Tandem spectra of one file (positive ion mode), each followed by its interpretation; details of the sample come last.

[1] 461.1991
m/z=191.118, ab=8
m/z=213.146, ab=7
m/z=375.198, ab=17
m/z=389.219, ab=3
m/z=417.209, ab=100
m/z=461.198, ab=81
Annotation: Best ion formula, uncertain: C19H34NaO11+. Elutes at 5.5 min.
Annotated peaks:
- m/z 213.146 C10H22NaO3+
- m/z 375.198 C16H32NaO8+ (C3H2O3 lost)
- m/z 417.209 C18H34NaO9+ (CO2 lost)
- m/z 461.198 precursor

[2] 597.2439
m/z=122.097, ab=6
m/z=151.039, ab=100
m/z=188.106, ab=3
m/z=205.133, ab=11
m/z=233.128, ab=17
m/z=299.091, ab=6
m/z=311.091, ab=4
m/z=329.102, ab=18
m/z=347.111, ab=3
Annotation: Best ion formula, uncertain: C31H37N2O10+. Elutes at 5.4 min.
Annotated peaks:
- m/z 122.097 C8H12N+
- m/z 151.039 C8H7O3+
- m/z 205.133 C12H17N2O+
- m/z 233.128 C13H17N2O2+
- m/z 299.091 C17H15O5+
- m/z 329.102 C18H17O6+

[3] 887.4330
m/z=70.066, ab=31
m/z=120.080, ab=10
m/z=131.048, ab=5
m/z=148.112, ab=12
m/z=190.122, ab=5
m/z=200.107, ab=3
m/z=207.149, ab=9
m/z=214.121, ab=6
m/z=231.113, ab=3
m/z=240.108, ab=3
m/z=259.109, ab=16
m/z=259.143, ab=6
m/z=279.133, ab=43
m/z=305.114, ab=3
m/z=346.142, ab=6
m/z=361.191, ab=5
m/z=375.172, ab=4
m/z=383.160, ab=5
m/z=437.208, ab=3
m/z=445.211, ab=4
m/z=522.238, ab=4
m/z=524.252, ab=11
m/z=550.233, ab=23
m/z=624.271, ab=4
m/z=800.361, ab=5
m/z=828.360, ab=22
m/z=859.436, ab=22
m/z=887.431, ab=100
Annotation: Mass differences fit CO to 859.436, C3H9N to 828.360. By mass alone: 148.112 C10H14N+, 120.080 C8H10N+, 70.066 C4H8N+. Possible markers: 120.080 (phenylalanine immonium), 70.066 (proline immonium). No formula scored well. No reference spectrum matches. Elutes at 5.7 min.

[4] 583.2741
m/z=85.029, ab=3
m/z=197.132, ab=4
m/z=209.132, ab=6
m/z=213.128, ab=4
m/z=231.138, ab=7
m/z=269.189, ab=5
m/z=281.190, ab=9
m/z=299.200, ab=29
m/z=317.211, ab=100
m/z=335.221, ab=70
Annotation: Best ion formula, uncertain: C29H43O12+. Elutes at 5.7 min.
Annotated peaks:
- m/z 209.132 C16H17+
- m/z 231.138 C15H19O2+
- m/z 269.189 C19H25O+
- m/z 281.190 C20H25O+
- m/z 299.200 C20H27O2+
- m/z 317.211 C20H29O3+
- m/z 335.221 C20H31O4+

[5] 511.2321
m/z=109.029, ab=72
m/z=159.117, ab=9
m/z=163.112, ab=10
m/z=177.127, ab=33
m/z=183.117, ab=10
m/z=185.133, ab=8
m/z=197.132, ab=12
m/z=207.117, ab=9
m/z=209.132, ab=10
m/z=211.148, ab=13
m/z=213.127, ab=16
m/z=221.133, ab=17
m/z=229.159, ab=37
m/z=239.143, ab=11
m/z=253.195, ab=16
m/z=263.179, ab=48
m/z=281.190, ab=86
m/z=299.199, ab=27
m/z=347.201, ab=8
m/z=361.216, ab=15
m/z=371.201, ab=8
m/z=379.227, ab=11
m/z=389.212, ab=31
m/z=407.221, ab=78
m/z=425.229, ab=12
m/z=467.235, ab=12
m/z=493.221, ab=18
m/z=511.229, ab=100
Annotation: Mass differences fit H2O to 493.221. By mass alone: 159.117 C12H15+, 109.029 C6H5O2+. Formula candidates: C23H36N4O7P+ 0.09. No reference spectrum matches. Elutes at 5.8 min.

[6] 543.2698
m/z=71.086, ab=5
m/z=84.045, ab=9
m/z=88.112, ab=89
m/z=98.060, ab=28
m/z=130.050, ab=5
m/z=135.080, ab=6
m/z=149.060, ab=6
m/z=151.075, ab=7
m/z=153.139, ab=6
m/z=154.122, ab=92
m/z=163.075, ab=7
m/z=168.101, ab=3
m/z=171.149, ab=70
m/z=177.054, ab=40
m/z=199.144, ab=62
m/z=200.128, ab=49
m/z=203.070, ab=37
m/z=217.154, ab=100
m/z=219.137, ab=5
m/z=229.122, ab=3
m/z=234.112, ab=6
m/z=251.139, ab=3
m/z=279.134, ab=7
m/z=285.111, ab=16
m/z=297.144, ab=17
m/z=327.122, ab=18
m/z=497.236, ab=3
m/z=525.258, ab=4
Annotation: Formula candidates: C29H39N2O8+ 0.62. The first would be C29H38N2O8 as [M+H]+. If C29H39N2O8+: main product ions: 525.258 C29H37N2O7+, 327.122 C19H19O5+, 297.144 C14H21N2O5+, 285.111 C17H17O4+, 279.134 C14H19N2O4+, 234.112 C13H16NO3+, 219.137 C14H19O2+, 217.154 C10H21N2O3+, 203.070 C12H11O3+, 200.128 C10H18NO3+, 199.144 C10H19N2O2+, 177.054 C10H9O3+, 171.149 C9H19N2O+, 163.075 C10H11O2+, 154.122 C9H16NO+, 153.139 C9H17N2+, 151.075 C9H11O2+, 149.060 C9H9O2+, 135.080 C9H11O+, 130.050 C5H8NO3+, 98.060 C5H8NO+, 88.112 C5H14N+, 84.045 C4H6NO+, 71.086 C5H11+. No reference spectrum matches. Elutes at 5.5 min.

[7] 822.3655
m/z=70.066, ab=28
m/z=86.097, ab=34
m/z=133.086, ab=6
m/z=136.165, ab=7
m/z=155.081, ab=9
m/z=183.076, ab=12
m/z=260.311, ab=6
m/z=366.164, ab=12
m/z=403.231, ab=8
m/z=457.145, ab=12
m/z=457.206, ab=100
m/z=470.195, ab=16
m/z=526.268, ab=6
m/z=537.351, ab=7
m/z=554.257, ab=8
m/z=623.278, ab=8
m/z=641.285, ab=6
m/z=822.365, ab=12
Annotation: By mass alone: 86.097 C5H12N+, 70.066 C4H8N+. Possible markers: 86.097 (leucine or isoleucine immonium), 70.066 (proline immonium). No formula scored well. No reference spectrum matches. Elutes at 5.8 min.

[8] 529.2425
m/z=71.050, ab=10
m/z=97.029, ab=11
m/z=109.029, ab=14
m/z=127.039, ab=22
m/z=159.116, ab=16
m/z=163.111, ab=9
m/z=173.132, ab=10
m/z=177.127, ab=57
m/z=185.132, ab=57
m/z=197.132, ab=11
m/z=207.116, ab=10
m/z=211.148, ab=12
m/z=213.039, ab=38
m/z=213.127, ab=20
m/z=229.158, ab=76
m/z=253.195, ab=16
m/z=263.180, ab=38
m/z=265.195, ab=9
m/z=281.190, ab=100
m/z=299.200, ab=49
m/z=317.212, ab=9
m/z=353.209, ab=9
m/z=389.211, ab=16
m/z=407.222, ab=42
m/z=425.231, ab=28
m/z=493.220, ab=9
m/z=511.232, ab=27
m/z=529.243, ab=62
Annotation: Best ion formula, uncertain: C29H37O9+. Elutes at 5.8 min.
Annotated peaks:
- m/z 71.050 C4H7O+
- m/z 97.029 C5H5O2+
- m/z 109.029 C6H5O2+
- m/z 127.039 C6H7O3+
- m/z 159.116 C12H15+
- m/z 163.111 C11H15O+
- m/z 173.132 C13H17+
- m/z 177.127 C12H17O+
- m/z 185.132 C14H17+
- m/z 197.132 C15H17+
- m/z 207.116 C16H15+
- m/z 211.148 C16H19+
- m/z 213.039 C9H9O6+
- m/z 213.127 C15H17O+
- m/z 229.158 C16H21O+
- m/z 253.195 C19H25+
- m/z 263.180 C20H23+
- m/z 265.195 C20H25+
- m/z 281.190 C20H25O+
- m/z 299.200 C20H27O2+
- m/z 317.212 C20H29O3+
- m/z 389.211 C26H29O3+
- m/z 407.222 C26H31O4+
- m/z 425.231 C26H33O5+
- m/z 493.220 C29H33O7+ (2 H2O lost)
- m/z 511.232 C29H35O8+ (H2O lost)
- m/z 529.243 precursor

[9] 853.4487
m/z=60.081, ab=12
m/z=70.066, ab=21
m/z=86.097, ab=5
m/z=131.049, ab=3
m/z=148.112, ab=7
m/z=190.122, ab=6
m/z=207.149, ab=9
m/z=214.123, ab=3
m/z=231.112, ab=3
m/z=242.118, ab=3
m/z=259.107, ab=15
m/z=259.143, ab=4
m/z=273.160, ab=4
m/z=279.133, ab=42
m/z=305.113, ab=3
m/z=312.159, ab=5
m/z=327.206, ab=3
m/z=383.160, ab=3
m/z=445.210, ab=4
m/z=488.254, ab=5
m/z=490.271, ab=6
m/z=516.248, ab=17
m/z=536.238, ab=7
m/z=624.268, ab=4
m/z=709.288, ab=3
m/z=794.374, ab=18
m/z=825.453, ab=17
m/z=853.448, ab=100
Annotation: Mass differences fit CO to 825.453, C3H9N to 794.374. By mass alone: 148.112 C10H14N+, 86.097 C5H12N+, 70.066 C4H8N+, 60.081 C3H10N+. Possible markers: 70.066 (proline immonium). No formula scored well. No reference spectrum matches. Elutes at 5.6 min.

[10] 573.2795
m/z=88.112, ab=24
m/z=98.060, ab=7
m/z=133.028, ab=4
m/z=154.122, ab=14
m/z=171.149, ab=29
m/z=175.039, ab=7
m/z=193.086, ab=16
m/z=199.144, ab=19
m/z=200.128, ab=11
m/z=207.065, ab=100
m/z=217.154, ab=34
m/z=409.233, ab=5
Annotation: By mass alone: 98.060 C5H8NO+, 88.112 C5H14N+. Formula candidates: C30H41N2O9+ 0.09. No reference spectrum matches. Elutes at 5.7 min.

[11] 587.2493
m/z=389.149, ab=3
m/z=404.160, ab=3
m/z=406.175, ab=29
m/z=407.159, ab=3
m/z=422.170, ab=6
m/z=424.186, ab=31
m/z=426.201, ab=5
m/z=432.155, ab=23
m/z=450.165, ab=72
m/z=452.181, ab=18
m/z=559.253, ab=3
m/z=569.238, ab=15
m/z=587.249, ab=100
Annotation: Mass differences fit H2O to 569.238. Formula candidates: C32H35N4O7+ 0.27. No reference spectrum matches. Elutes at 5.5 min.

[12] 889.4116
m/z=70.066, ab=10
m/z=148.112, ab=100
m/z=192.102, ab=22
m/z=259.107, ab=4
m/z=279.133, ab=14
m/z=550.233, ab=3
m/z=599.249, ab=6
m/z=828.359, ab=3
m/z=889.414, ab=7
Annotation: By mass alone: 148.112 C10H14N+, 70.066 C4H8N+. No formula scored well. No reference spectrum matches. Elutes at 5.7 min.

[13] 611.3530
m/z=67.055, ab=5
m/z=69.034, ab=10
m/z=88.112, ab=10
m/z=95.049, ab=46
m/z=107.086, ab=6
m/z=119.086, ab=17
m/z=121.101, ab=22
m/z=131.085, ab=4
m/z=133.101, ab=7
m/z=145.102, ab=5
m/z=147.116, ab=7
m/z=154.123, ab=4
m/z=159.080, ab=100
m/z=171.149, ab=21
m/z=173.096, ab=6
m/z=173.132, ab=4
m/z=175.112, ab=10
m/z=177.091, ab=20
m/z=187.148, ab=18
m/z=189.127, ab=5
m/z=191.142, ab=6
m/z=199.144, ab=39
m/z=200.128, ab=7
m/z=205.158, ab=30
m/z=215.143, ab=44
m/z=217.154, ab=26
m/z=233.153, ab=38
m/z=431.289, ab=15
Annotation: Mass differences fit C6H12O6 to 431.289. By mass alone: 147.116 C11H15+, 133.101 C10H13+, 121.101 C9H13+, 119.086 C9H11+, 107.086 C8H11+, 95.049 C6H7O+, 88.112 C5H14N+, 69.034 C4H5O+, 67.055 C5H7+. Formula candidates: C31H51N2O10+ 0.14. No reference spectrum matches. Elutes at 5.5 min.

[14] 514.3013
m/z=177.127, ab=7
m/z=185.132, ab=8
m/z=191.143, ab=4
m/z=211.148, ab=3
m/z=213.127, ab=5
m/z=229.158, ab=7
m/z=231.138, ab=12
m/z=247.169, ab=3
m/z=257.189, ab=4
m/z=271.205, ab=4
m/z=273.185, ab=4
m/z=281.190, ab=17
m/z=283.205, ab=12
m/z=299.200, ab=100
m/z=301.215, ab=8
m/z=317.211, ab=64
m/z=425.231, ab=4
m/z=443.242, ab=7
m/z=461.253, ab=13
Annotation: C26H44NO9+; most likely C26H40O9 as [M+NH4]+. No structure assigned. Some main peaks are unassigned, so the spectrum may be mixed. Elutes at 5.6 min.

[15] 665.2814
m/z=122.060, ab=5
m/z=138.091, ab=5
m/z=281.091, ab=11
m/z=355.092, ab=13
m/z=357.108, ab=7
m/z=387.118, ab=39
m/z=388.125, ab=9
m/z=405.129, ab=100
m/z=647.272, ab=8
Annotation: Best ion formula, uncertain: C31H46NaO14+. This scan alone may not settle the call. Some main peaks are unassigned, so the spectrum may be mixed. Elutes at 5.6 min.

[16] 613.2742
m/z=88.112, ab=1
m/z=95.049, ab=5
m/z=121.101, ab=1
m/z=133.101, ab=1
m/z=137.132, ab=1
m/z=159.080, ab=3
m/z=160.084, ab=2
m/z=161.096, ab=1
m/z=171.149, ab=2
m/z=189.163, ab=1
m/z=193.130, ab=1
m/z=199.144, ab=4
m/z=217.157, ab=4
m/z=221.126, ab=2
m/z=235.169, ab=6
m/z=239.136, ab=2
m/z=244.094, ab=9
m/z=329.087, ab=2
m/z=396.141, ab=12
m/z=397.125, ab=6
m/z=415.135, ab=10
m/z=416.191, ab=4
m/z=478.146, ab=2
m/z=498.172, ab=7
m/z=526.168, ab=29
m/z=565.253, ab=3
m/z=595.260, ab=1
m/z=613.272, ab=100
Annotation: By mass alone: 121.101 C9H13+, 95.049 C6H7O+. No formula scored well. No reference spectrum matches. Elutes at 5.5 min.

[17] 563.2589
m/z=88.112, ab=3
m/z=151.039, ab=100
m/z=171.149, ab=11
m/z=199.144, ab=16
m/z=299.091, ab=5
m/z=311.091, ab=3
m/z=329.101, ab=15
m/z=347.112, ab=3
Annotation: Formula candidates: C28H39N2O10+ 0.15. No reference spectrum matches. Elutes at 5.3 min.

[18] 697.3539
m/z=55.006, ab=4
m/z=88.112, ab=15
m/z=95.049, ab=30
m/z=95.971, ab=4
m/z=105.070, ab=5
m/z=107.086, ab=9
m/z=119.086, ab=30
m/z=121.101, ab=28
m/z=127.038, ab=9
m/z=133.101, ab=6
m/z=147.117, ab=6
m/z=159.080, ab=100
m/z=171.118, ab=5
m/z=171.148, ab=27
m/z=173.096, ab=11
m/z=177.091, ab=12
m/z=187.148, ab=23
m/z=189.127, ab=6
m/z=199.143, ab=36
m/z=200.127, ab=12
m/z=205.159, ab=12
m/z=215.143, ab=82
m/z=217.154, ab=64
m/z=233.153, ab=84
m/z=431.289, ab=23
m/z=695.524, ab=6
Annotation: By mass alone: 171.118 C13H15+, 147.117 C11H15+, 133.101 C10H13+, 121.101 C9H13+, 119.086 C9H11+, 107.086 C8H11+, 95.049 C6H7O+, 88.112 C5H14N+. Formula candidates: C34H53N2O13+ 0.12. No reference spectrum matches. Elutes at 5.7 min.

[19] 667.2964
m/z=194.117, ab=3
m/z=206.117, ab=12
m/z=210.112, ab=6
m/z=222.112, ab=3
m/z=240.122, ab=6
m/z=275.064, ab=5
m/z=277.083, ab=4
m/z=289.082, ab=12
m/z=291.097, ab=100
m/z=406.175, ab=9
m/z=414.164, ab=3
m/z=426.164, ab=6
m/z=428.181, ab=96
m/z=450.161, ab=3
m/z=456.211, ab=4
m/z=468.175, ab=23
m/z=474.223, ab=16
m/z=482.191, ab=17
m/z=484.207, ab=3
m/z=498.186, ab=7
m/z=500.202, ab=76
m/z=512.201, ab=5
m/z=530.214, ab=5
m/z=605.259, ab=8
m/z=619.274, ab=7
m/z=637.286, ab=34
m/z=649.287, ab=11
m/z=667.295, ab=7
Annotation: Best ion formula, uncertain: C31H48NaO14+. This scan alone may not settle the call. Elutes at 5.8 min.
Annotated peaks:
- m/z 428.181 C22H29NaO7+•
- m/z 474.223 C24H35NaO8+•
- m/z 619.274 C30H44NaO12+ (CH4O2 lost)
- m/z 637.286 C30H46NaO13+ (CH2O lost)
- m/z 649.287 C31H46NaO13+ (H2O lost)
- m/z 667.295 precursor

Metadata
Organism: Selaginella kraussiana
Mass spectrometer: Orbitrap Fusion
Sample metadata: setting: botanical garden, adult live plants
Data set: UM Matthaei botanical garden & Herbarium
